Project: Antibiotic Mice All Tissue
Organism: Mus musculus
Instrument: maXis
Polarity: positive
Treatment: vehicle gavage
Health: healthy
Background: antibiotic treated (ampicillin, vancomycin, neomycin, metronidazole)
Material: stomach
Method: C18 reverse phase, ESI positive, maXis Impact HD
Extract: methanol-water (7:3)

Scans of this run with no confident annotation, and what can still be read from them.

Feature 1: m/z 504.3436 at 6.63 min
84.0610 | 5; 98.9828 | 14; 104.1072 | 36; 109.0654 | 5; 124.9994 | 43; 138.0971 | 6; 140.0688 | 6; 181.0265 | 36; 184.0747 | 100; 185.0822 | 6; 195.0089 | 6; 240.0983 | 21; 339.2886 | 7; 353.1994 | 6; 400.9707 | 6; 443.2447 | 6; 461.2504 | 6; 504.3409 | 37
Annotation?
Tentatively the lipid LPC O-18:3 (C26H50NO6P, [M+H]+). Estimated probability 0.52.
Peak formulas, by exact mass: 98.9828 H4O4P+; 104.1072 C5H14NO+; 109.0654 C7H9O+; 124.9994 C2H6O4P+; 181.0265 C5H10O5P+; 184.0747 C12H10NO+; 240.0983 C8H19NO5P+; 339.2886 C21H39O3+; 504.3409 precursor

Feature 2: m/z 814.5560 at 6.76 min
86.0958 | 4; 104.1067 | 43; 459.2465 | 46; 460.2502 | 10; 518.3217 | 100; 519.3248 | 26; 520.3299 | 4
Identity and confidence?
Ion formula probably C44H81NO10P+. This scan alone may not settle the call. Estimated probability 0.76.
Peak formulas, by exact mass: 104.1067 C5H14NO+; 518.3217 C26H49NO7P+

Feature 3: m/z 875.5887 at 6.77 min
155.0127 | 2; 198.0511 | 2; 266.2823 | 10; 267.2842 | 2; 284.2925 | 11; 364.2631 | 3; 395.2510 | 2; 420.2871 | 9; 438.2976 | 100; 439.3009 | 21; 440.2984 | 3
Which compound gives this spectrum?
Ion formula probably C42H89N2O12P2+. Another ion of the same compound would help confirm this. Estimated probability 0.82.
Peak formulas, by exact mass: 266.2823 C18H36N+; 284.2925 C18H38NO+

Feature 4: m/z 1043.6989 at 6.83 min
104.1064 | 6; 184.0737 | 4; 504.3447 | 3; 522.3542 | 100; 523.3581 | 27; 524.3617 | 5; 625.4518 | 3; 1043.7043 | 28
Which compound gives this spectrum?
Composition C52H105N2O14P2+; not identified further. Some main peaks are unassigned, so the spectrum may be mixed.

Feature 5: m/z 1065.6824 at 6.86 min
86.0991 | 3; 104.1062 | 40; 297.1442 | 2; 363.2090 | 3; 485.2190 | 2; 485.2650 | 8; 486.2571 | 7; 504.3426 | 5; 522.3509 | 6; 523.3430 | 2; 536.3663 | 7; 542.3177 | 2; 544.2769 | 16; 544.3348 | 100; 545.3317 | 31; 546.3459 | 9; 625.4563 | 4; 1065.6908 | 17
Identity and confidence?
Composition C52H104N2NaO14P2+; not identified further. Some main peaks are unassigned, so the spectrum may be mixed.

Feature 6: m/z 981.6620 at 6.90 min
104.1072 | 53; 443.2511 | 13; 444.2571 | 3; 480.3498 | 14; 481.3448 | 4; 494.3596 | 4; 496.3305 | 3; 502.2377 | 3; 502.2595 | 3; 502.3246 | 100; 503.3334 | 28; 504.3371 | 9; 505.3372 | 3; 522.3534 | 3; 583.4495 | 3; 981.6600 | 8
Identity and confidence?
Likely the lipid LPC O-16:1 (C24H50NO6P, [2M+Na]+). Another ion of the same compound would help confirm this. Estimated probability 0.74.
Peak formulas, by exact mass: 104.1072 C5H14NO+; 981.6600 precursor

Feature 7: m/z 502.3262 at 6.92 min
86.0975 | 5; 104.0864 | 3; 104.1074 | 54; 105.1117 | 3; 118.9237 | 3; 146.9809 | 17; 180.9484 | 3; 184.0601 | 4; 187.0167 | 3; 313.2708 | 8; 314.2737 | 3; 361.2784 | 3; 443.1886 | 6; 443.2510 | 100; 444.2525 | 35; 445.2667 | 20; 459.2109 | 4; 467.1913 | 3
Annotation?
Likely formula C24H50NO6P ([M+Na]+, ion C24H50NNaO6P+). Estimated probability 0.96.
Peak formulas, by exact mass: 86.0975 C5H12N+; 104.1074 C5H14NO+; 146.9809 C2H5NaO4P+; 313.2708 C19H37O3+; 443.2510 C21H41NaO6P+ loss of C3H9N; 445.2667 C21H43NaO6P+ loss of C3H7N

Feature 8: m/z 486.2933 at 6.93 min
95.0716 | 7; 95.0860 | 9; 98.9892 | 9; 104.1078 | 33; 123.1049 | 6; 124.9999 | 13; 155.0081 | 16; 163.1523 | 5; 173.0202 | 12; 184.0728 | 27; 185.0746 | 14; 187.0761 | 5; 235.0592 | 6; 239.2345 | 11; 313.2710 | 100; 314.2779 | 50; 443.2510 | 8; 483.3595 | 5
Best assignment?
Tentatively the lipid LPE O-18:2 (C23H46NO6P, [M+Na]+). This scan alone may not settle the call. Estimated probability 0.52.
Peak formulas, by exact mass: 95.0860 C7H11+; 104.1078 C5H14NO+; 187.0761 C12H11O2+; 313.2710 C19H37O3+; 443.2510 C21H41NaO6P+ loss of C2H5N

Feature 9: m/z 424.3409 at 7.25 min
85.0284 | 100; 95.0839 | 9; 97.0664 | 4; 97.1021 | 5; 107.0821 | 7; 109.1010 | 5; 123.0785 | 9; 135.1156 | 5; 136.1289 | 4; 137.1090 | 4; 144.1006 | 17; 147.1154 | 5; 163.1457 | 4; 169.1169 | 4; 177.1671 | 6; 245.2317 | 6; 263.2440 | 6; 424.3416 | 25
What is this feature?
Composition C25H46NO4+; not identified further. This scan alone may not settle the call. Estimated probability 0.96.
Peak formulas, by exact mass: 85.0284 C4H5O2+; 97.1021 C7H13+; 109.1010 C8H13+; 135.1156 C10H15+; 144.1006 C7H14NO2+; 147.1154 C11H15+; 424.3416 precursor

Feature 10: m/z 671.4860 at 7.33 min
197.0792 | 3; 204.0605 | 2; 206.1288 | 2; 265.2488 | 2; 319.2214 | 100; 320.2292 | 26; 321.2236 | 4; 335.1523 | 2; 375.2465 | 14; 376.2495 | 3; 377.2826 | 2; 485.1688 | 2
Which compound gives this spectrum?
Ion formula probably C39H68NaO7+.
Peak formulas, by exact mass: 319.2214 C18H32NaO3+

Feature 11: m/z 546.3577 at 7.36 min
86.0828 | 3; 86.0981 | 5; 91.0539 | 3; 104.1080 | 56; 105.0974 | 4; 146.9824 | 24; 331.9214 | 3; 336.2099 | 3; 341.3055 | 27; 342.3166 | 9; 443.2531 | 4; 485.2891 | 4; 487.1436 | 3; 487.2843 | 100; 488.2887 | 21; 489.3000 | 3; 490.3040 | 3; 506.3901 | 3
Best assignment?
Composition C26H54NNaO7P+; not identified further.

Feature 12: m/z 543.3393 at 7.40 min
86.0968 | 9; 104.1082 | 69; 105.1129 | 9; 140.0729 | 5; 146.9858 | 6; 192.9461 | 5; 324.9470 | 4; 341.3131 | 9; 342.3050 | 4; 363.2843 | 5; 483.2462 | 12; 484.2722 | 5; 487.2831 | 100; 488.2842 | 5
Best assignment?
Ion formula probably C24H52N2O9P+. Another ion of the same compound would help confirm this. Some main peaks are unassigned, so the spectrum may be mixed.

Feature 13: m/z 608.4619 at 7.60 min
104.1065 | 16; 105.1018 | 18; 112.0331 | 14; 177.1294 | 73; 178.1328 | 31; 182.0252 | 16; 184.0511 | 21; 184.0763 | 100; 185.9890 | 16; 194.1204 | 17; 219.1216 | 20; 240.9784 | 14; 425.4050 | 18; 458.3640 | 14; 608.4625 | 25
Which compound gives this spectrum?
Likely formula C32H66NO7P ([M+H]+, ion C32H67NO7P+).

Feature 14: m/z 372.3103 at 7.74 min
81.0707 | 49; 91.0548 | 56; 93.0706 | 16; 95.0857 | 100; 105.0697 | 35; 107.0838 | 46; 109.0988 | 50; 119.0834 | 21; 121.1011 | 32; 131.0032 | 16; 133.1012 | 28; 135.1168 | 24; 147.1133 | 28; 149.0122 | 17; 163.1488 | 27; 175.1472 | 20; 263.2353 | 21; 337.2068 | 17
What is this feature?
Likely the lipid MG 18:2 (C21H38O4, [M+NH4]+). Estimated probability 0.88.
Peak formulas, by exact mass: 81.0707 C6H9+; 91.0548 C7H7+; 93.0706 C7H9+; 95.0857 C7H11+; 105.0697 C8H9+; 121.1011 C9H13+; 133.1012 C10H13+; 135.1168 C10H15+; 163.1488 C12H19+; 175.1472 C13H19+; 263.2353 C18H31O+

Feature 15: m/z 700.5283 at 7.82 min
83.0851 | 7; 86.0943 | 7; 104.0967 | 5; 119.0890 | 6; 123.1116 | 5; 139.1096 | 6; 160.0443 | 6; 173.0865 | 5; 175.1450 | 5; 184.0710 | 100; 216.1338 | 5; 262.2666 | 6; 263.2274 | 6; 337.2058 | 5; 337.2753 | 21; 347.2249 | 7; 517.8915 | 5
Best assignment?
Ion formula probably C39H75NO7P+.

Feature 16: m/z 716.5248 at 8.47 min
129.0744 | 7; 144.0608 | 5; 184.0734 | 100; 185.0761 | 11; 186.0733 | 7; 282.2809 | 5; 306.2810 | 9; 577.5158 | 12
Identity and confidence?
Composition C39H75NO8P+; not identified further. This scan alone may not settle the call. Estimated probability 0.92.
Peak formulas, by exact mass: 184.0734 C5H15NO4P+; 577.5158 C37H69O4+

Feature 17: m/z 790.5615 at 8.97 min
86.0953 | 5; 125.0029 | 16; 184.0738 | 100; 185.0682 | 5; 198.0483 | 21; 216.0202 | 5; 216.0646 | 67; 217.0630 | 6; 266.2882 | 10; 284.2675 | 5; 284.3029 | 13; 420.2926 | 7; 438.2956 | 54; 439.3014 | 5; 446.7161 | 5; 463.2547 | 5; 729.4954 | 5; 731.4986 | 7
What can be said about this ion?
Likely the lipid PC 34:2;O2 (C42H80NO10P, [M+H]+). Estimated probability 0.74.
Peak formulas, by exact mass: 86.0953 C5H12N+; 184.0738 C5H15NO4P+; 216.0646 C12H10NO3+; 420.2926 C21H42NO7+; 438.2956 C21H45NO6P+

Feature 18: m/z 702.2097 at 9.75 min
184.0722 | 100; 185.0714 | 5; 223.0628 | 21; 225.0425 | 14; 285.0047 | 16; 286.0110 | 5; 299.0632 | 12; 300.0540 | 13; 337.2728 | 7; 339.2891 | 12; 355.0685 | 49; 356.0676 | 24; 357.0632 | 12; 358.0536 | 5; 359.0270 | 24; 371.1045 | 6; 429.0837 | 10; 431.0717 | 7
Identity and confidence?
Likely siloxane background ion. This scan alone may not settle the call. Estimated probability 0.92.

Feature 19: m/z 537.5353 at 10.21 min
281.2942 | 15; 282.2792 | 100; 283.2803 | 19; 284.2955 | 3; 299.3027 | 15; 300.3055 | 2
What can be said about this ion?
[M+H]+ of C34H68N2O2; a weak lead is N-[2-(hexadecanoylamino)ethyl]hexadecanamide, CCCCCCCCCCCCCCCC(=O)NCCNC(=O)CCCCCCCCCCCCCCC or something close to it. Likely class: Fatty Acyls. Estimated probability 0.68.
Candidates for C34H68N2O2 [M+H]+, with the chance of each: N-[2-(hexadecanoylamino)ethyl]hexadecanamide, CCCCCCCCCCCCCCCC(=O)NCCNC(=O)CCCCCCCCCCCCCCC: 68%; not listed: 32%
Peak formulas, by exact mass: 281.2942 C18H37N2+; 282.2792 C18H36NO+; 299.3027 C18H39N2O+

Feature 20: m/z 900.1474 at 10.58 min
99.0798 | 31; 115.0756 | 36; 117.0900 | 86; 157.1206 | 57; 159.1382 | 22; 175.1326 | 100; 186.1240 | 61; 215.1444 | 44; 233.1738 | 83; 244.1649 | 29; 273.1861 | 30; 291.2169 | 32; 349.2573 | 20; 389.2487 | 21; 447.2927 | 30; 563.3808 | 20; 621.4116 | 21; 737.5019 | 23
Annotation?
Small ions: 159.1382 C9H19O2+.

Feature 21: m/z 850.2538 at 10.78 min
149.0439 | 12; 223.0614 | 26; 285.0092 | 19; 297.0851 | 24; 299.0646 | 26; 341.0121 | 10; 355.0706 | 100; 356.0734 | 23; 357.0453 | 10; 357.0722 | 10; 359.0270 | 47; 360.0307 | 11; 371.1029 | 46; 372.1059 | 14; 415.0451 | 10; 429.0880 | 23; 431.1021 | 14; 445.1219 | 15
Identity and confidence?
Likely siloxane background ion. Estimated probability 0.95.

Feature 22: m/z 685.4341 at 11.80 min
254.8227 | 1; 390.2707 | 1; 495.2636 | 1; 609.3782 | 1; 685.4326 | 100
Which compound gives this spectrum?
Likely Tris(2,4-di-tert-butylphenyl)phosphate, CC(C)(C)c1ccc(OP(=O)(Oc2ccc(C(C)(C)C)cc2C(C)(C)C)Oc2ccc(C(C)(C)C)cc2C(C)(C)C)c(C(C)(C)C)c1 (C42H63O4P, [M+Na]+). Another ion of the same compound would help confirm this. Estimated probability 0.79.

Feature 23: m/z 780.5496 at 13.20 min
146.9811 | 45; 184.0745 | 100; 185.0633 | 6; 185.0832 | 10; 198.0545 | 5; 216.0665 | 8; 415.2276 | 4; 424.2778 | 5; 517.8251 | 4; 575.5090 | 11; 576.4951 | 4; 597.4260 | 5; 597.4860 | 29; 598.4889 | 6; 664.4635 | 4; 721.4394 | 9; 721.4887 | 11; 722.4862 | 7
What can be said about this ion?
Tentatively the lipid PC 36:5 (C44H78NO8P, [M+H]+). Estimated probability 0.56.
Peak formulas, by exact mass: 184.0745 C12H10NO+; 198.0545 C12H8NO2+; 216.0665 C12H10NO3+; 576.4951 C36H66NO4+; 597.4260 C34H62O6P+

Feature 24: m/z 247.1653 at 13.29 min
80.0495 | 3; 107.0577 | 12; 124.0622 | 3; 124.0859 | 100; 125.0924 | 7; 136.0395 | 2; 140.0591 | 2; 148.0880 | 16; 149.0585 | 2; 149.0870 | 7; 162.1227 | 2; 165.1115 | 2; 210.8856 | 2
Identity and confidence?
Ion formula probably C12H19N6+. This scan alone may not settle the call. Estimated probability 0.84.
Peak formulas, by exact mass: 124.0859 C6H10N3+

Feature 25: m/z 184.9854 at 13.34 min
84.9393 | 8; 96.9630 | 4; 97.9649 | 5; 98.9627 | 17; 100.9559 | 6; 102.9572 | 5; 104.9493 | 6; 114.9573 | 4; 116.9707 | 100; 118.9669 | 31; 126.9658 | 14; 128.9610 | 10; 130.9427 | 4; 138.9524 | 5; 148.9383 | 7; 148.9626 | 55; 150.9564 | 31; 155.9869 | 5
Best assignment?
Likely inorganic or metal-containing ion. Estimated probability 0.80.

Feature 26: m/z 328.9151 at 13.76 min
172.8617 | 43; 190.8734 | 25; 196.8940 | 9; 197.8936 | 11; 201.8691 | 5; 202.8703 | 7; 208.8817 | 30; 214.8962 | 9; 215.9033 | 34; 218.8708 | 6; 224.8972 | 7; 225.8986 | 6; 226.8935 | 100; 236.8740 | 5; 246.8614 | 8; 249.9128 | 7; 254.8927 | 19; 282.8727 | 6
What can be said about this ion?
Likely inorganic or metal-containing ion. Estimated probability 0.80.
